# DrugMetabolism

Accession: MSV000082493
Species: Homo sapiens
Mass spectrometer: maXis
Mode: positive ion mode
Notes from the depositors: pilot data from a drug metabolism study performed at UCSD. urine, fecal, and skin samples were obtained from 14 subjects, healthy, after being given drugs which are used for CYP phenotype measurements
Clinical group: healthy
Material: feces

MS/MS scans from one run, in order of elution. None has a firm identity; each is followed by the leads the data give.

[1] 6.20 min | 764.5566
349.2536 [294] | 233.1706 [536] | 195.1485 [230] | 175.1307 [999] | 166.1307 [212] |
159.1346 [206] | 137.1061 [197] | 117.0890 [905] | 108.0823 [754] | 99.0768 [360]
A weak lead: HexCer 36:2;O3, C42H79NO9, [M+Na]+. Another ion of the same compound would help confirm this.
Peak formulas, by exact mass: 175.1307 = C9H19O3+; 117.0890 = C6H13O2+

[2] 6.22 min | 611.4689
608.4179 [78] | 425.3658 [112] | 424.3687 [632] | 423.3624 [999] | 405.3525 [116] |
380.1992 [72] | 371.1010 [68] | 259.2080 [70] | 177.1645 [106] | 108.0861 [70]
C39H63O5+; most likely C39H62O5 as [M+H]+. No structure assigned. Likely class: Prenol lipids. A better scan would help confirm this.
Peak formulas, by exact mass: 423.3624 = C30H47O+; 177.1645 = C13H21+

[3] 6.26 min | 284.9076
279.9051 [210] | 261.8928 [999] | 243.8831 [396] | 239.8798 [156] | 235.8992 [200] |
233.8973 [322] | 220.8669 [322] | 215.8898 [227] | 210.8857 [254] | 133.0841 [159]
Likely inorganic or metal-containing ion.

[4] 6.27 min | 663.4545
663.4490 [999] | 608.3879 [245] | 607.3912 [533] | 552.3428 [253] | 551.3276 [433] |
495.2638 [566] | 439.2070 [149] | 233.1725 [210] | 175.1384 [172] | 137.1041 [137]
Tentatively Tris(2,4-di-tert-butylphenyl)phosphate, CC(C)(C)c1ccc(OP(=O)(Oc2ccc(C(C)(C)C)cc2C(C)(C)C)Oc2ccc(C(C)(C)C)cc2C(C)(C)C)c(C(C)(C)C)c1 (C42H63O4P, [M+H]+). Likely class: Organic phosphoric acids and derivatives.
Peak formulas, by exact mass: 663.4490 = precursor; 607.3912 = C38H56O4P+; 551.3276 = C34H48O4P+; 495.2638 = C30H40O4P+
Ranked candidates for C42H63O4P [M+H]+: Tris(2,4-di-tert-butylphenyl)phosphate, CC(C)(C)c1ccc(OP(=O)(Oc2ccc(C(C)(C)C)cc2C(C)(C)C)Oc2ccc(C(C)(C)C)cc2C(C)(C)C)c(C(C)(C)C)c1: 0.51; tris(2,6-ditert-butylphenyl) phosphate, CC(C)(C)c1cccc(C(C)(C)C)c1OP(=O)(Oc1c(C(C)(C)C)cccc1C(C)(C)C)Oc1c(C(C)(C)C)cccc1C(C)(C)C: 0.05; not listed: 0.44

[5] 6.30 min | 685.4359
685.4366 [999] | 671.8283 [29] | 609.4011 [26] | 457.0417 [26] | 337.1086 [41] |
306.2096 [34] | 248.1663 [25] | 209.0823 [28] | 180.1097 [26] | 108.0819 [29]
Composition C42H63NaO4P+; not identified further. Another ion of the same compound would help confirm this.

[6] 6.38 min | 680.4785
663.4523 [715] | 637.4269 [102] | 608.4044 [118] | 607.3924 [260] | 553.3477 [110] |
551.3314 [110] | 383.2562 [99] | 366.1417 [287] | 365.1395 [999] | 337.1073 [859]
Ion formula probably C42H67NO4P+. A better scan would help confirm this.

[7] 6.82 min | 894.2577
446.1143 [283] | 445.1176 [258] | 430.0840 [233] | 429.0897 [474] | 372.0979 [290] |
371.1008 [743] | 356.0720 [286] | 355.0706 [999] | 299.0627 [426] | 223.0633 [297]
Likely siloxane background ion.

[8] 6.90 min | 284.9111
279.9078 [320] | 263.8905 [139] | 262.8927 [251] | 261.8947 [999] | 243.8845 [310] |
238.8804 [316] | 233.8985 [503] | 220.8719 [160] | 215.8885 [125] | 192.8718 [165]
Likely inorganic or metal-containing ion. A better scan would help confirm this.

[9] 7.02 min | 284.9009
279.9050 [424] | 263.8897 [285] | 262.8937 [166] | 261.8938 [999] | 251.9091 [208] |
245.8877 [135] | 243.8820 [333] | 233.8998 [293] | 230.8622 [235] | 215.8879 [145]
Likely inorganic or metal-containing ion.

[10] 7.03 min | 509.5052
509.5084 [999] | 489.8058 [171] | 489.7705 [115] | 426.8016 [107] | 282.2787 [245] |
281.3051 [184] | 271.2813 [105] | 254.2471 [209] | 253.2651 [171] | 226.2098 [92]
Tentative formulas, best first: C32H65N2O2+ (score 0.11, explains 36%). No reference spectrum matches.

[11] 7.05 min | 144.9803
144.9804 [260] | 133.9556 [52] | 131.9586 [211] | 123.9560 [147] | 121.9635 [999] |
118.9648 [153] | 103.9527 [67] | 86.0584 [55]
Ion formula probably C2H7ClO3P+. A better scan would help confirm this. Some main peaks are unassigned, so the spectrum may be mixed.

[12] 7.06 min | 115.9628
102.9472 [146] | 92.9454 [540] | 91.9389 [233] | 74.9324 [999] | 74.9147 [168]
Likely inorganic or metal-containing ion.

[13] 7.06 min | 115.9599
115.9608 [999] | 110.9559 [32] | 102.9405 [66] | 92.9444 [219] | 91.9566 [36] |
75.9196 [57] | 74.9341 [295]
Likely inorganic or metal-containing ion.

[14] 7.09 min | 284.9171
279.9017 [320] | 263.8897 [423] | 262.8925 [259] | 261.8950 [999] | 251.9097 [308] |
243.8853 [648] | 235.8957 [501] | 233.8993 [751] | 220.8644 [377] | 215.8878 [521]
Likely inorganic or metal-containing ion. A better scan would help confirm this.

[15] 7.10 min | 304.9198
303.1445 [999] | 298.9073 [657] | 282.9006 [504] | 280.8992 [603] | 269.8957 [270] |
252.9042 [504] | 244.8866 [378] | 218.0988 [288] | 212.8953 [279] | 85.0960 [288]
Ion formula probably C6H7Cl2N2O4S2+. A better scan would help confirm this.

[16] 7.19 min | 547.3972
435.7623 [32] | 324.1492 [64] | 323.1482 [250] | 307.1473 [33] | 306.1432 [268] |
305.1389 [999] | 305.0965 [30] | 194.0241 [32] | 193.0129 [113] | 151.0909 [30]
C33H55O6+; most likely C33H54O6 as [M+H]+. No structure assigned. Likely class: Benzene and substituted derivatives.
Peak formulas, by exact mass: 323.1482 = C17H23O6+; 305.1389 = C17H21O5+; 193.0129 = C9H5O5+
Ranked candidates for C33H54O6 [M+H]+: Tris(2-ethylhexyl)trimellitate, CCCCC(CC)COC(=O)c1ccc(C(=O)OCC(CC)CCCC)c(C(=O)OCC(CC)CCCC)c1: 0.30; trioctyl benzene-1,2,4-tricarboxylate, CCCCCCCCOC(=O)c1ccc(C(=O)OCCCCCCCC)c(C(=O)OCCCCCCCC)c1: 0.14; tris(6-methylheptyl) benzene-1,2,4-tricarboxylate, CC(C)CCCCCOC(=O)c1ccc(C(=O)OCCCCCC(C)C)c(C(=O)OCCCCCC(C)C)c1: 0.09; trioctan-2-yl benzene-1,2,4-tricarboxylate, CCCCCCC(C)OC(=O)c1ccc(C(=O)OC(C)CCCCCC)c(C(=O)OC(C)CCCCCC)c1: 0.04; not listed: 0.43

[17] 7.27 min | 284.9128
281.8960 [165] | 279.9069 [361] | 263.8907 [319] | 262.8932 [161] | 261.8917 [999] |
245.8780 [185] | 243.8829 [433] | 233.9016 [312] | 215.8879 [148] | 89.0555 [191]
Likely inorganic or metal-containing ion.

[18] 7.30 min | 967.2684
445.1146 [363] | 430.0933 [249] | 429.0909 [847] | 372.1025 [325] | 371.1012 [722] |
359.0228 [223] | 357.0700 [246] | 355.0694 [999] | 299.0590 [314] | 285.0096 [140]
Likely siloxane background ion. A better scan would help confirm this.

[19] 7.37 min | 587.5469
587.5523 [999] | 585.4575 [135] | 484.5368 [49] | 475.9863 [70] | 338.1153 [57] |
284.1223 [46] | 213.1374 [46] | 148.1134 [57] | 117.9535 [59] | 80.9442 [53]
Composition C36H72N2NaO2+; not identified further. Another ion of the same compound would help confirm this.

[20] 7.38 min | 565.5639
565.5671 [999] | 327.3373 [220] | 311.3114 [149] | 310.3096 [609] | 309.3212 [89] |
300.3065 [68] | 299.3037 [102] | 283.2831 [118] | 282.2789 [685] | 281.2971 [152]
Likely N-[2-(hexadecanoylamino)ethyl]octadecanamide, CCCCCCCCCCCCCCCCCC(=O)NCCNC(=O)CCCCCCCCCCCCCCC or a close isomer (C36H72N2O2, [M+H]+).
Peak formulas, by exact mass: 565.5671 = precursor; 327.3373 = C20H43N2O+; 310.3096 = C20H40NO+; 299.3037 = C18H39N2O+; 282.2789 = C18H36NO+
Ranked candidates for C36H72N2O2 [M+H]+: N-[2-(hexadecanoylamino)ethyl]octadecanamide, CCCCCCCCCCCCCCCCCC(=O)NCCNC(=O)CCCCCCCCCCCCCCC: 0.72; not listed: 0.28

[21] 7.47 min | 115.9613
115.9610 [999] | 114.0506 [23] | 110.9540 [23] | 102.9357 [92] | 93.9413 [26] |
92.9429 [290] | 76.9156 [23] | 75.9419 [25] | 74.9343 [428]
Likely inorganic or metal-containing ion.

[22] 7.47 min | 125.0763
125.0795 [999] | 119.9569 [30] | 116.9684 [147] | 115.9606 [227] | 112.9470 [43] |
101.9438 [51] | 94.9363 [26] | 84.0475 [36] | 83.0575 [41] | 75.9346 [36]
Likely inorganic or metal-containing ion.

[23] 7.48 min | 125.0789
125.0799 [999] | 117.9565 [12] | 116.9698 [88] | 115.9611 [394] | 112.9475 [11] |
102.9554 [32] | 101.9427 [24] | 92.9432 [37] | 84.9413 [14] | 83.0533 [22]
Likely inorganic or metal-containing ion.

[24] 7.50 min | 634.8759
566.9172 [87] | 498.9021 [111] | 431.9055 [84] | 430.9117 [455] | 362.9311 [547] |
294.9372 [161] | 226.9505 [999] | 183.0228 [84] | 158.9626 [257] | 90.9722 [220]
Likely inorganic or metal-containing ion.

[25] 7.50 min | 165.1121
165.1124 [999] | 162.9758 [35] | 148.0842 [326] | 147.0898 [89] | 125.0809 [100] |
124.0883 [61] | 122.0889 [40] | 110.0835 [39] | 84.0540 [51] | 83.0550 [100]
Ion formula probably C8H13N4+. A better scan would help confirm this.

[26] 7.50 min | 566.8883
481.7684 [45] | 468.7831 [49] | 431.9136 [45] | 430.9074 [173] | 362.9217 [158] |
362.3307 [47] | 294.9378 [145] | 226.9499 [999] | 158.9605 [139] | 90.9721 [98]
Likely inorganic or metal-containing ion.

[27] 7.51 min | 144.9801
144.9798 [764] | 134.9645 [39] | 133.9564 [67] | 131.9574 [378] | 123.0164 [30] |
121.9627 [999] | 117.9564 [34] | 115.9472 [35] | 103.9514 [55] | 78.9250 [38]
Likely inorganic or metal-containing ion.

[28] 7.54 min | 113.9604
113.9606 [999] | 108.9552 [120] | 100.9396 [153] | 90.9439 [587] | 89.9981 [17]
Likely inorganic or metal-containing ion.

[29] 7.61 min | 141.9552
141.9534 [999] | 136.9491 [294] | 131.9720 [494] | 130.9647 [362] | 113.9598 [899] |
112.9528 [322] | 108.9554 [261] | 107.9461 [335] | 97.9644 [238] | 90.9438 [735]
Likely inorganic or metal-containing ion.

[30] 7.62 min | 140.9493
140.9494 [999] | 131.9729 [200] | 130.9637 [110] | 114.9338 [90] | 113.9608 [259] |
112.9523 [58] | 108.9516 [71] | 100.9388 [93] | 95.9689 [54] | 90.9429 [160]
Likely inorganic or metal-containing ion.
